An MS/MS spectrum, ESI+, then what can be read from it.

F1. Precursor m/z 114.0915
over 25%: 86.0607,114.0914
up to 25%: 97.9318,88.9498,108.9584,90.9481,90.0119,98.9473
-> Tentative composition C6H12NO+. (p = 0.53). Observed at 139 s.
Structure candidates for C6H11NO [M+H]+, most likely first: 1-Ethyl-2-pyrrolidinone, CCN1CCCC1=O 0.12; none of these 0.88
Peaks: 114.0914 C6H12NO+ (precursor); 86.0607 C4H8NO+ (loss of C2H4)

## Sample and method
Acquired on: maXis
Study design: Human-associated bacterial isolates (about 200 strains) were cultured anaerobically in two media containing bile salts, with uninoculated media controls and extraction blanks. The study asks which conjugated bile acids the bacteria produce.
Run type: pooled QC
Method: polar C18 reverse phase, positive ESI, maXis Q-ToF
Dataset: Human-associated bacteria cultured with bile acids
